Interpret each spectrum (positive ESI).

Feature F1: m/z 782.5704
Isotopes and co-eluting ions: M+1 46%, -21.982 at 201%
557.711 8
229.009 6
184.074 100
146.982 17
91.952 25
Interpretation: Best ion formula, uncertain: C42H82NNaO8P+. Another ion of the same compound would help confirm this. Retention 1045 s. CE 27.5.
Annotated peaks: m/z 146.982 C2H5NaO4P+; m/z 229.009 C3H11NaO8P+

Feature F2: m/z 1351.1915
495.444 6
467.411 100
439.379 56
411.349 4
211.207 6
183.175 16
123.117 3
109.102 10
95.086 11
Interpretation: Best ion formula, uncertain: C82H160NO12+. Retention 1058 s. CE 27.5.
Annotated peaks: m/z 95.086 C7H11+; m/z 109.102 C8H13+; m/z 183.175 C12H23O+; m/z 211.207 C14H27O+; m/z 439.379 C27H51O4+; m/z 467.411 C29H55O4+; m/z 495.444 C31H59O4+

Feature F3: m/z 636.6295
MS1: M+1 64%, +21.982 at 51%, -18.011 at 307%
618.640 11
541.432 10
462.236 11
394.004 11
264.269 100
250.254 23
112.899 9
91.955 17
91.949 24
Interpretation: Likely formula C41H81NO3 ([M+H]+, ion C41H82NO3+). Likely class: Sphingolipids. Retention 1052 s. CE 27.5.
Annotated peaks: m/z 250.254 C17H32N+; m/z 264.269 C18H34N+

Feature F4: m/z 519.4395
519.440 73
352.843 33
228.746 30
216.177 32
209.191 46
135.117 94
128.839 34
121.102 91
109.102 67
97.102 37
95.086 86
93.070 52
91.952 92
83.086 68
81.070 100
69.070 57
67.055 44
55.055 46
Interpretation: Best ion formula, uncertain: C33H59O4+. Retention 1062 s. CE 27.5.
Annotated peaks: m/z 55.055 C4H7+; m/z 67.055 C5H7+; m/z 69.070 C5H9+; m/z 81.070 C6H9+; m/z 83.086 C6H11+; m/z 93.070 C7H9+; m/z 95.086 C7H11+; m/z 97.102 C7H13+; m/z 109.102 C8H13+; m/z 121.102 C9H13+; m/z 135.117 C10H15+; m/z 209.191 C14H25O+; m/z 519.440 precursor

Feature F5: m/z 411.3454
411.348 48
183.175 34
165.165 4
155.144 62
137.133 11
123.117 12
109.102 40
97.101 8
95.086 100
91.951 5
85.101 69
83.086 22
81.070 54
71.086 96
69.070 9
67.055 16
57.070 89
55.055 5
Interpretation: Best ion formula, uncertain: C25H47O4+. Retention 1056 s. CE 27.5.
Annotated peaks: m/z 55.055 C4H7+; m/z 57.070 C4H9+; m/z 67.055 C5H7+; m/z 69.070 C5H9+; m/z 71.086 C5H11+; m/z 81.070 C6H9+; m/z 83.086 C6H11+; m/z 85.101 C6H13+; m/z 95.086 C7H11+; m/z 97.101 C7H13+; m/z 109.102 C8H13+; m/z 123.117 C9H15+; m/z 137.133 C10H17+; m/z 155.144 C10H19O+; m/z 183.175 C12H23O+; m/z 411.348 precursor

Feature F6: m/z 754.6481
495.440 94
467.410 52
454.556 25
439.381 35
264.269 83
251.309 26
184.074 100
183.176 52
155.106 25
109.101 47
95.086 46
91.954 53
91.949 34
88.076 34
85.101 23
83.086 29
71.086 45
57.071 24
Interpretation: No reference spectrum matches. Formula candidates: C45H89NO5P+ (77% of fragment height). Fragments with one fitting formula: 109.101 C8H13+, 95.086 C7H11+, 88.076 C4H10NO+, 85.101 C6H13+, 83.086 C6H11+, 71.086 C5H11+, 57.071 C4H9+. Retention 1056 s. CE 27.5.

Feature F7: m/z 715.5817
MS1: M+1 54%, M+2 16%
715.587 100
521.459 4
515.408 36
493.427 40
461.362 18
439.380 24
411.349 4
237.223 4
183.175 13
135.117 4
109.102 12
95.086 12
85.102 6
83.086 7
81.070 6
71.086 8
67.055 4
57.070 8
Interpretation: Likely formula C43H80O6 ([M+Na]+, ion C43H80NaO6+). Likely class: Glycerolipids. Retention 1056 s. CE 27.5.
Annotated peaks: m/z 57.070 C4H9+; m/z 67.055 C5H7+; m/z 71.086 C5H11+; m/z 81.070 C6H9+; m/z 83.086 C6H11+; m/z 85.102 C6H13+; m/z 95.086 C7H11+; m/z 109.102 C8H13+; m/z 135.117 C10H15+; m/z 183.175 C12H23O+; m/z 237.223 C16H29O+; m/z 411.349 C25H47O4+; m/z 515.408 C31H56NaO4+; m/z 715.587 precursor

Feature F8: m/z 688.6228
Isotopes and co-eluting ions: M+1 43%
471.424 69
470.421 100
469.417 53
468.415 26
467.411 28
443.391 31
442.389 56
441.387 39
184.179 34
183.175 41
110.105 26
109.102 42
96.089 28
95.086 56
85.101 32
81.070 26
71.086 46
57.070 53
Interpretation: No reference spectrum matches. Formula candidates: C44H82NO4+ (78% of fragment height). Assuming C44H82NO4+: assigned ions: 471.424 C32H55O2+, 470.421 C28H56NO4+, 467.411 C29H55O4+, 443.391 C30H51O2+, 442.389 C26H52NO4+, 183.175 C12H23O+, 109.102 C8H13+, 95.086 C7H11+, 85.101 C6H13+, 81.070 C6H9+, 71.086 C5H11+, 57.070 C4H9+. Retention 1053 s. CE 27.5.

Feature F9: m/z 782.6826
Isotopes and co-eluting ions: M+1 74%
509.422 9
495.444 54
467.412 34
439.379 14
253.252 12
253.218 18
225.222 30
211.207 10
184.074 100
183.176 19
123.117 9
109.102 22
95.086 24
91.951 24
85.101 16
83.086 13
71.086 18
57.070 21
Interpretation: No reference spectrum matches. No confident formula. Fragments with one fitting formula: 109.102 C8H13+, 95.086 C7H11+, 85.101 C6H13+, 83.086 C6H11+, 71.086 C5H11+, 57.070 C4H9+. Retention 1059 s. CE 27.5.

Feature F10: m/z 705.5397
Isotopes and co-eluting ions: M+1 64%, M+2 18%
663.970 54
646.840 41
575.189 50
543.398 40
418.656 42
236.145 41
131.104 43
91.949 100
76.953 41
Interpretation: The ion is C41H78KO6+. Another ion of the same compound would help confirm this. Some main peaks are unassigned, so the spectrum may be mixed. Retention 1056 s. CE 27.5.

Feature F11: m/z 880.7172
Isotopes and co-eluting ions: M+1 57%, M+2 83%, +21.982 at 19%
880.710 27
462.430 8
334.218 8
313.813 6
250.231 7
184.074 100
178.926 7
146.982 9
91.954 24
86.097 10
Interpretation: Probably PC O-44:4, C52H98NO7P, as [M+H]+. Retention 1048 s. CE 27.5.
Annotated peaks: m/z 86.097 C5H12N+; m/z 184.074 C5H15NO4P+; m/z 462.430 C30H56NO2+; m/z 880.710 precursor

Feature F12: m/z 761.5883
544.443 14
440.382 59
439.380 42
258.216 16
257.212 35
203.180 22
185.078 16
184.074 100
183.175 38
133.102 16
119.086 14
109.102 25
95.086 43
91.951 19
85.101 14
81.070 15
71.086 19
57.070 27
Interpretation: Probably PC 34:1, C42H82NO8P, as [M+H]+. What was isolated is the M+1 isotope of that ion. The spectrum may be mixed. Retention 1045 s. CE 27.5.

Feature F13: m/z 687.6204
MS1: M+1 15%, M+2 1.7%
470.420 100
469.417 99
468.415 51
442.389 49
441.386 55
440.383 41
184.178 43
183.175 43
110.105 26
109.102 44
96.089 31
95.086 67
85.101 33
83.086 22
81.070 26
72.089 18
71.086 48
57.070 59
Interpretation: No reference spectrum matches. No confident formula. Fragments with one fitting formula: 109.102 C8H13+, 95.086 C7H11+, 85.101 C6H13+, 83.086 C6H11+, 81.070 C6H9+, 71.086 C5H11+, 57.070 C4H9+. Retention 1059 s. CE 27.5.

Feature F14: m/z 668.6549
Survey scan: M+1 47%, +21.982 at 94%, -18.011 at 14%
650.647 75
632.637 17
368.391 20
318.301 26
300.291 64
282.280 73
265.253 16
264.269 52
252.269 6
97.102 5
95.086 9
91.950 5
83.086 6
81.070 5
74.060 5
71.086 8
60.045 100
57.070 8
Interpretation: Tentatively the lipid Cer 42:0;O3 (C42H85NO4, [M+H]+). Retention 1047 s. CE 27.5.
Annotated peaks: m/z 57.070 C4H9+; m/z 60.045 C2H6NO+; m/z 71.086 C5H11+; m/z 74.060 C3H8NO+; m/z 81.070 C6H9+; m/z 83.086 C6H11+; m/z 95.086 C7H11+; m/z 97.102 C7H13+; m/z 252.269 C17H34N+; m/z 264.269 C18H34N+; m/z 265.253 C18H33O+; m/z 282.280 C18H36NO+; m/z 300.291 C18H38NO2+; m/z 318.301 C18H40NO3+; m/z 368.391 C24H50NO+; m/z 632.637 C42H82NO2+ (loss of 2 H2O); m/z 650.647 C42H84NO3+ (loss of H2O)

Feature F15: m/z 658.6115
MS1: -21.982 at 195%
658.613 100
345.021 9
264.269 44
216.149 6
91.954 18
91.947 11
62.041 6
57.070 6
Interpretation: Tentatively the lipid Cer 41:1;O2 (C41H81NO3, [M+Na]+). Another ion of the same compound would help confirm this. Retention 1052 s. CE 27.5.
Annotated peaks: m/z 57.070 C4H9+; m/z 658.613 precursor

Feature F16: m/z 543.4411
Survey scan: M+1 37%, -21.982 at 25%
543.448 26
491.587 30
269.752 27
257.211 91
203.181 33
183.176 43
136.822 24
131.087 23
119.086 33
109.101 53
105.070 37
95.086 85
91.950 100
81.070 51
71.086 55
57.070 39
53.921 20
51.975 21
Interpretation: Best ion formula, uncertain: C33H60NaO4+. Another ion of the same compound would help confirm this. Retention 1050 s. CE 27.5.
Annotated peaks: m/z 57.070 C4H9+; m/z 71.086 C5H11+; m/z 81.070 C6H9+; m/z 95.086 C7H11+; m/z 105.070 C8H9+; m/z 109.101 C8H13+; m/z 119.086 C9H11+; m/z 131.087 C10H11+; m/z 183.176 C12H23O+; m/z 203.181 C15H23+; m/z 257.211 C15H29O3+

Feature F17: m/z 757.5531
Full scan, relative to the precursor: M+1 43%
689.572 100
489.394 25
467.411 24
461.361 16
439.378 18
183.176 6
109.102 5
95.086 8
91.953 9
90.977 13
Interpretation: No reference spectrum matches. Formula candidates: C44H78NaO8+ (83% of fragment height). Fragments with one fitting formula: 95.086 C7H11+. Retention 1056 s. CE 27.5.

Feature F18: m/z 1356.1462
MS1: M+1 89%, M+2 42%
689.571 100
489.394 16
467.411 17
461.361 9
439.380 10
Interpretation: Best ion formula, uncertain: C82H156NaO12+. Some main peaks are unassigned, so the spectrum may be mixed. Retention 1061 s. CE 27.5.

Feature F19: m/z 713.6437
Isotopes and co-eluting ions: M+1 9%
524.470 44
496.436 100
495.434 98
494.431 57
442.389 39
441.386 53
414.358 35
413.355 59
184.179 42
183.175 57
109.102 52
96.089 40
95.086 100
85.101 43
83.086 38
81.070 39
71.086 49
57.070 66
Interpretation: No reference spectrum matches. No confident formula. Fragments with one fitting formula: 109.102 C8H13+, 95.086 C7H11+, 85.101 C6H13+, 83.086 C6H11+, 81.070 C6H9+, 71.086 C5H11+, 57.070 C4H9+. Retention 1058 s. CE 27.5.

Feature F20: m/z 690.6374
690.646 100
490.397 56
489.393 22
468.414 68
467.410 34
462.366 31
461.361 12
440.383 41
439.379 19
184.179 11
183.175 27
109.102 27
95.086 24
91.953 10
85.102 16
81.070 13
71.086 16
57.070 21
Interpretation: The ion is C42H85NNaO4+. Likely class: Sphingolipids. Another ion of the same compound would help confirm this. The spectrum may be mixed. Retention 1050 s. CE 27.5.
Annotated peaks: m/z 57.070 C4H9+; m/z 71.086 C5H11+; m/z 81.070 C6H9+; m/z 85.102 C6H13+; m/z 95.086 C7H11+; m/z 109.102 C8H13+; m/z 183.175 C12H23O+; m/z 690.646 precursor

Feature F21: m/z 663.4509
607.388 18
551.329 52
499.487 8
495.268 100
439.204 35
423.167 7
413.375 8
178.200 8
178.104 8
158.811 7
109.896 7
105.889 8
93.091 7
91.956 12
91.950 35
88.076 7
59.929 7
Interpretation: [M+H]+ of C42H63O4P, probably Tris(2,4-di-tert-butylphenyl)phosphate, CC(C)(C)c1ccc(OP(=O)(Oc2ccc(C(C)(C)C)cc2C(C)(C)C)Oc2ccc(C(C)(C)C)cc2C(C)(C)C)c(C(C)(C)C)c1. A better scan would help confirm this. Retention 1062 s. CE 27.5.
Possible structures for C42H63O4P [M+H]+ (probability): Tris(2,4-di-tert-butylphenyl)phosphate, CC(C)(C)c1ccc(OP(=O)(Oc2ccc(C(C)(C)C)cc2C(C)(C)C)Oc2ccc(C(C)(C)C)cc2C(C)(C)C)c(C(C)(C)C)c1 74%; tris(3,5-ditert-butylphenyl) phosphate, CC(C)(C)c1cc(OP(=O)(Oc2cc(C(C)(C)C)cc(C(C)(C)C)c2)Oc2cc(C(C)(C)C)cc(C(C)(C)C)c2)cc(C(C)(C)C)c1 4%; something else 22%
Annotated peaks: m/z 439.204 C26H32O4P+; m/z 495.268 C30H40O4P+; m/z 551.329 C34H48O4P+; m/z 607.388 C38H56O4P+ (loss of C4H8)

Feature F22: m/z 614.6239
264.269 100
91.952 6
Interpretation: Tentatively the lipid Cer 42:1;O2 (C42H83NO3, [M+H-2H2O]+). Another ion of the same compound would help confirm this. Retention 1062 s. CE 27.5.
Annotated peaks: m/z 264.269 C18H34N+

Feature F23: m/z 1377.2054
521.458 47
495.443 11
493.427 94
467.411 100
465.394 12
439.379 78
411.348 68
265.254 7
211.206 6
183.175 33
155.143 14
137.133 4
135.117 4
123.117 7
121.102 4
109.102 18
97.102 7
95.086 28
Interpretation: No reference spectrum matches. No confident formula. Fragments with one fitting formula: 123.117 C9H15+, 109.102 C8H13+, 97.102 C7H13+, 95.086 C7H11+. Retention 1061 s. CE 27.5.

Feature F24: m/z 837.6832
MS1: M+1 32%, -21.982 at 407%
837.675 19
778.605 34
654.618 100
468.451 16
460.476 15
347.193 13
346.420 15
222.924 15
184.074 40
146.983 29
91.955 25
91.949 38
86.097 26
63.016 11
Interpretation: Probably SM 42:1;O2, C47H95N2O6P, as [M+Na]+. Retention 1050 s. CE 27.5.
Annotated peaks: m/z 86.097 C5H12N+; m/z 146.983 C2H5NaO4P+; m/z 778.605 C44H86NNaO6P+ (loss of C3H9N); m/z 837.675 precursor

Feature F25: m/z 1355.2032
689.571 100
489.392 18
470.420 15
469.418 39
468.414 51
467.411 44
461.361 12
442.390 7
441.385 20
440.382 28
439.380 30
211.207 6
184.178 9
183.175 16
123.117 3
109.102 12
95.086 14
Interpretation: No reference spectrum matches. No confident formula. Fragments with one fitting formula: 109.102 C8H13+, 95.086 C7H11+. Retention 1059 s. CE 27.5.

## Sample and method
Sample origin: Mus musculus
Mass spectrometer: Thermo Q Exactive Orbitrap
Study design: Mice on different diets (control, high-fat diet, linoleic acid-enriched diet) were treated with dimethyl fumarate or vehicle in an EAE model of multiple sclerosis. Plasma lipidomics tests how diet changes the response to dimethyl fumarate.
Medium: linoleic acid-enriched diet
Treatment: vehicle
Material: blood plasma
Sample metadata: chromatography: Reversed phase; Thermo Acclaim C30 (150 x 2.1mm,3um); sample source: Plasma
Study: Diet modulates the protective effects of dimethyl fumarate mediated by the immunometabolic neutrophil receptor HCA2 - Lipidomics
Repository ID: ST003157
